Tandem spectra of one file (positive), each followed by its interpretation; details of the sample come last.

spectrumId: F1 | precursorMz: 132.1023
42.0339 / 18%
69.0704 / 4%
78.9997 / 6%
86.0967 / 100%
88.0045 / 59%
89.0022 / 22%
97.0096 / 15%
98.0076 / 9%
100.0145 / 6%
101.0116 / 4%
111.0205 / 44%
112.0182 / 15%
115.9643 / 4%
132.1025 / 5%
Likely formula C6H13NO2 ([M+H]+, ion C6H14NO2+). Much of the strong signal is not assigned to this ion. It comes off at 5.4 min. CE 30.

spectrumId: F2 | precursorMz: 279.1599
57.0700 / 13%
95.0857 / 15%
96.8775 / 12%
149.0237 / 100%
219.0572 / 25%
Likely formula C16H22O4 ([M+H]+, ion C16H23O4+). It comes off at 5.4 min. CE 30.
Assigned peaks: 57.0700 C4H9+; 95.0857 C7H11+; 149.0237 C8H5O3+
Chance of each structure for C16H22O4 [M+H]+: Dibutyl phthalate, CCCCOC(=O)c1ccccc1C(=O)OCCCC (30%); Diisobutyl phthalate, CC(C)COC(=O)c1ccccc1C(=O)OCC(C)C (5%); none of these (65%)

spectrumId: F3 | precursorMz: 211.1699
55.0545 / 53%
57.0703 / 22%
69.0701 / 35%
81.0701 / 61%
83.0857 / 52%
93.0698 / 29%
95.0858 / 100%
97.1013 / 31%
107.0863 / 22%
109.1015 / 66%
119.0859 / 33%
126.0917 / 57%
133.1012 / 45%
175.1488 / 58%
Probably FA 13:1;O, C13H24O3, as [M+H-H2O]+. It comes off at 5.3 min. CE 30.
Assigned peaks: 55.0545 C4H7+; 57.0703 C4H9+; 69.0701 C5H9+; 81.0701 C6H9+; 83.0857 C6H11+; 93.0698 C7H9+; 95.0858 C7H11+; 97.1013 C7H13+; 107.0863 C8H11+; 109.1015 C8H13+; 133.1012 C10H13+ loss of C3H10O2; 175.1488 C13H19+ loss of 2 H2O

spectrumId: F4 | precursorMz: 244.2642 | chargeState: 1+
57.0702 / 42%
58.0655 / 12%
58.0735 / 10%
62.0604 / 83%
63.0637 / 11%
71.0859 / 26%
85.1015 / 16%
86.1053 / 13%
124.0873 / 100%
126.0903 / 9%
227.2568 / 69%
Likely formula C15H33NO ([M+H]+, ion C15H34NO+). It comes off at 5.4 min. CE 30.

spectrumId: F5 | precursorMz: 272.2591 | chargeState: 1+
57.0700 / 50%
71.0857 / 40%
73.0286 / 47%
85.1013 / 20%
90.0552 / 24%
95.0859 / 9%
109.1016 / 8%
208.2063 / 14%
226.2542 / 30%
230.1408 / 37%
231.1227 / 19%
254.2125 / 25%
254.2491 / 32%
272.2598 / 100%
Likely formula C16H33NO2 ([M+H]+, ion C16H34NO2+). The spectrum may be mixed. It comes off at 5.4 min. CE 30.
Assigned peaks: 57.0700 C4H9+; 71.0857 C5H11+; 73.0286 C3H5O2+; 85.1013 C6H13+; 90.0552 C3H8NO2+; 95.0859 C7H11+; 109.1016 C8H13+; 208.2063 C14H26N+ loss of C2H8O2; 226.2542 C15H32N+ loss of CH2O2; 254.2491 C16H32NO+ loss of H2O; 272.2598 precursor

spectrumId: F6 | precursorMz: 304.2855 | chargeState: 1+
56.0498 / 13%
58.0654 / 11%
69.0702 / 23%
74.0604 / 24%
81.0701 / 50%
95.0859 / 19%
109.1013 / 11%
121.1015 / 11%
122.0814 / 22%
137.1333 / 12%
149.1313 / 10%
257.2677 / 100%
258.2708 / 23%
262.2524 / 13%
Likely formula C17H37NO3 ([M+H]+, ion C17H38NO3+). A better scan would help confirm this. It comes off at 5.4 min. CE 30.
Assigned peaks: 56.0498 C3H6N+; 58.0654 C3H8N+; 69.0702 C5H9+; 74.0604 C3H8NO+; 81.0701 C6H9+; 95.0859 C7H11+; 109.1013 C8H13+; 121.1015 C9H13+; 122.0814 C4H12NO3+; 137.1333 C10H17+
Chance of each structure for C17H37NO3 [M+H]+: N,N-bis(2-hydroxyethyl)tridecan-1-amine oxide, CCCCCCCCCCCCC[N+]([O-])(CCO)CCO (44%); none of these (56%)

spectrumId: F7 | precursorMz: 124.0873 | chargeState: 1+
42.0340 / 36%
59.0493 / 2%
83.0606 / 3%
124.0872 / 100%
Tentatively 3,3'-Iminobispropanenitrile, N#CCCNCCC#N (C6H9N3, [M+H]+). It comes off at 5.4 min. CE 30.
Assigned peaks: 42.0340 C2H4N+ loss of C4H6N2; 83.0606 C4H7N2+ loss of C2H3N; 124.0872 precursor
Chance of each structure for C6H9N3 [M+H]+: 3,3'-Iminobispropanenitrile, N#CCCNCCC#N (66%); none of these (34%)

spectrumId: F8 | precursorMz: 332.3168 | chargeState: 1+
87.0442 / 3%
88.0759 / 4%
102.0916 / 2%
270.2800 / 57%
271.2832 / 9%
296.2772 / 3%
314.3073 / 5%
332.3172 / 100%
Likely formula C19H41NO3 ([M+H]+, ion C19H42NO3+). It comes off at 5.3 min. CE 30.
Assigned peaks: 87.0442 C4H7O2+; 88.0759 C4H10NO+; 270.2800 C17H36NO+ loss of C2H6O2; 314.3073 C19H40NO2+ loss of H2O; 332.3172 precursor
Chance of each structure for C19H41NO3 [M+H]+: CCCCCCCCCCCCCN(CCO)CCOCCO (in silico) (16%); none of these (84%)

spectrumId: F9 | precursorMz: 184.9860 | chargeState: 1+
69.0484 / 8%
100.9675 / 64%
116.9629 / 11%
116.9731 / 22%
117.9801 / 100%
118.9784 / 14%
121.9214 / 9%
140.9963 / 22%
Likely inorganic or metal-containing ion. It comes off at 5.4 min. CE 30.

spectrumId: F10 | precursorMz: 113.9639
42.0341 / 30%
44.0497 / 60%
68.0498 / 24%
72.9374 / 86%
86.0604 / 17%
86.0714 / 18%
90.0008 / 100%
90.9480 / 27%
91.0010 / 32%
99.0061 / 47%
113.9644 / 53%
No confident formula. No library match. It comes off at 5.3 min. CE 30.

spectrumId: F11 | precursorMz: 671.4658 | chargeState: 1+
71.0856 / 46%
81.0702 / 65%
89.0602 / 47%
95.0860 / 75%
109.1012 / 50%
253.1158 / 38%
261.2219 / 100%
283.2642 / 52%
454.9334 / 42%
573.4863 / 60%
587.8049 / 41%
Likely formula C37H67O8P ([M+H]+, ion C37H68O8P+). Class: Glycerophospholipids. A better scan would help confirm this. It comes off at 5.4 min. CE 30.
Assigned peaks: 71.0856 C5H11+; 81.0702 C6H9+; 95.0860 C7H11+; 109.1012 C8H13+; 261.2219 C18H29O+; 283.2642 C18H35O2+

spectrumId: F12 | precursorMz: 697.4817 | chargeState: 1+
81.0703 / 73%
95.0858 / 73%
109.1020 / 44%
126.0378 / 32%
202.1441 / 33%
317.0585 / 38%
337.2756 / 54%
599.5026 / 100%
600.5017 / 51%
Composition C39H70O8P+; not identified further. It comes off at 5.4 min. CE 30.

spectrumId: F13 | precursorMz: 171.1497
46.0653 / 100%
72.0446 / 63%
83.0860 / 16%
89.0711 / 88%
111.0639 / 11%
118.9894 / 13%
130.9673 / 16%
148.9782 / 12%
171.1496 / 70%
[M+H]+ of C9H18N2O, probably 3-Cyclohexyl-1,1-dimethylurea, CN(C)C(=O)NC1CCCCC1. It comes off at 5.4 min. CE 30.
Assigned peaks: 46.0653 C2H8N+; 72.0446 C3H6NO+ loss of C6H13N; 83.0860 C6H11+ from *C1CCCCC1; 89.0711 C3H9N2O+ loss of C6H10; 171.1496 precursor
Chance of each structure for C9H18N2O [M+H]+: 3-Cyclohexyl-1,1-dimethylurea, CN(C)C(=O)NC1CCCCC1 (89%); none of these (11%)

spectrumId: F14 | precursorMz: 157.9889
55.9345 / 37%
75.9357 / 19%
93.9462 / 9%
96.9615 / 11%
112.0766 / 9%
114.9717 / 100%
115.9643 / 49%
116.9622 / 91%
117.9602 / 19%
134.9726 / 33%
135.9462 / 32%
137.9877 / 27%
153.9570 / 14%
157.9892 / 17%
Likely inorganic or metal-containing ion. It comes off at 5.4 min. CE 30.

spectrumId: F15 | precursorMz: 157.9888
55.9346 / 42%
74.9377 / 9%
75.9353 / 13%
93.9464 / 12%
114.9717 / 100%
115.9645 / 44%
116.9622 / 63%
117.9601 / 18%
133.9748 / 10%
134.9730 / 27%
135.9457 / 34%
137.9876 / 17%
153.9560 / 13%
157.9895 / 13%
Likely inorganic or metal-containing ion. It comes off at 5.3 min. CE 30.

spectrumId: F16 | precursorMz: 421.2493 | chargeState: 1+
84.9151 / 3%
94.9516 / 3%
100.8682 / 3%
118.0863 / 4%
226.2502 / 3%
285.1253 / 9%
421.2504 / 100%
Best ion formula, uncertain: C26H33N2O3+. A better scan would help confirm this. It comes off at 5.3 min. CE 30.

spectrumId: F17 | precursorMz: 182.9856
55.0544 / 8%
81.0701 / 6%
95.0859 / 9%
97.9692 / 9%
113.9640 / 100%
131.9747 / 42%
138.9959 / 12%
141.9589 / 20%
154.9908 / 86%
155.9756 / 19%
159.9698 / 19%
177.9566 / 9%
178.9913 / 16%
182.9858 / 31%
Mass differences fit HCN to 155.9756, CO to 154.9908, CO2 to 138.9959. No confident formula. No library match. It comes off at 5.4 min. CE 30.

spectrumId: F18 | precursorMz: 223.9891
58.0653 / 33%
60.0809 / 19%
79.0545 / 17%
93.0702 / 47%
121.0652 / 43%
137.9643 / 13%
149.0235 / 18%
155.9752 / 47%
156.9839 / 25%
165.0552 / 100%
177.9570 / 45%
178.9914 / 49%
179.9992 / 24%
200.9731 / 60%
Mass differences fit CO2 to 179.9992. Low-mass fragments fit 149.0235 C8H5O3+. No confident formula. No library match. It comes off at 5.4 min. CE 30.

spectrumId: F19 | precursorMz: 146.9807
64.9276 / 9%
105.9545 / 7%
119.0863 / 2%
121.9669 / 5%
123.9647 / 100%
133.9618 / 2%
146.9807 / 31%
Reads as magnesium adduct ion (MgC2H4N2O2Cl+). It comes off at 5.4 min. CE 30.

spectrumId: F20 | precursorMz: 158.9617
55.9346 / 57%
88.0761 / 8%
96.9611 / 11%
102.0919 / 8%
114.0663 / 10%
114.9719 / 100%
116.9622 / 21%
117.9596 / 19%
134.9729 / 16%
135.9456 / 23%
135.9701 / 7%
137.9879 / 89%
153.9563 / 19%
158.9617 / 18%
Likely inorganic or metal-containing ion. It comes off at 5.4 min. CE 30.

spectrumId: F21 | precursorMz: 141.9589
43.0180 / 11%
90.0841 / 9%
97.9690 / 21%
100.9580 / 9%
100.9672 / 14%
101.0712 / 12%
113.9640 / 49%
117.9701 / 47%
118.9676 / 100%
Likely inorganic or metal-containing ion. It comes off at 5.4 min. CE 30.

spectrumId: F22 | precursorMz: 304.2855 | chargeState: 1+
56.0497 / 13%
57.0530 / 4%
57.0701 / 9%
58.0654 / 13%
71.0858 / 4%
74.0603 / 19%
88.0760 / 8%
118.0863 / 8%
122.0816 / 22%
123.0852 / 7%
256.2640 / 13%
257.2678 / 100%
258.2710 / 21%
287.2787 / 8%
Composition C17H38NO3+; not identified further. This ion alone may not settle the call. Much of the strong signal is not assigned to this ion. It comes off at 5.4 min. CE 30.

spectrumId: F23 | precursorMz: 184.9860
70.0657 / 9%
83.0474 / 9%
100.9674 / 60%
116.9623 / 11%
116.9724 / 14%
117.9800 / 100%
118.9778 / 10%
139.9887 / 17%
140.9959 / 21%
Likely inorganic or metal-containing ion. It comes off at 5.3 min. CE 30.

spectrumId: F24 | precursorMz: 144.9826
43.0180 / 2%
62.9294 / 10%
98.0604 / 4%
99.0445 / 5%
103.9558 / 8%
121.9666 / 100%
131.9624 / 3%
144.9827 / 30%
Likely inorganic or metal-containing ion. It comes off at 5.4 min. CE 30.

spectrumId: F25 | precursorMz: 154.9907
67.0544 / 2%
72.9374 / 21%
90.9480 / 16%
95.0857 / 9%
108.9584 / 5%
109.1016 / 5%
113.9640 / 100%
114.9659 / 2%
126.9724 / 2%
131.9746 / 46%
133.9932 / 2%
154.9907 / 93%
Likely inorganic or metal-containing ion. It comes off at 5.4 min. CE 30.

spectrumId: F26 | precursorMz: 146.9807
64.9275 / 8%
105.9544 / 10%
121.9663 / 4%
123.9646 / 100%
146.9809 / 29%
Reads as magnesium adduct ion (MgC2H4N2O2Cl+). It comes off at 5.3 min. CE 30.

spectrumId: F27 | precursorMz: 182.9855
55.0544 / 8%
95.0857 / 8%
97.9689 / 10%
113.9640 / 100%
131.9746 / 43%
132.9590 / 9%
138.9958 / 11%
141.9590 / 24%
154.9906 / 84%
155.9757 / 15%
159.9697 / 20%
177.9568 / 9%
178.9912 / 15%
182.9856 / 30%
Mass differences fit CO to 154.9906, CO2 to 138.9958. No confident formula. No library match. It comes off at 5.3 min. CE 30.

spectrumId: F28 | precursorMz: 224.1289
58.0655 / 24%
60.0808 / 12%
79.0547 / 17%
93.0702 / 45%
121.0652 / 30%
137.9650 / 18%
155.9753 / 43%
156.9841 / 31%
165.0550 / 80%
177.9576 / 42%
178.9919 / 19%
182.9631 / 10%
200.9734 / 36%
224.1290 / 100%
Best ion formula, uncertain: C12H18NO3+. The spectrum may be mixed. It comes off at 5.4 min. CE 30.

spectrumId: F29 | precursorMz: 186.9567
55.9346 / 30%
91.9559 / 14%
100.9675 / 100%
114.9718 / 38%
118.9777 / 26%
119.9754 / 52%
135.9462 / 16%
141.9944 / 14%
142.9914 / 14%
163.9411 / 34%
Likely inorganic or metal-containing ion. It comes off at 5.4 min. CE 30.

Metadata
Source: Chryseobacterium timonianum
MS platform: Thermo Orbitrap Exploris 120
Group: psychrophile
Treatment: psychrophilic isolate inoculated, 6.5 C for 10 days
Material: sterilized milk culture
Strain: isolate C5
Method: positive ion mode
Sample: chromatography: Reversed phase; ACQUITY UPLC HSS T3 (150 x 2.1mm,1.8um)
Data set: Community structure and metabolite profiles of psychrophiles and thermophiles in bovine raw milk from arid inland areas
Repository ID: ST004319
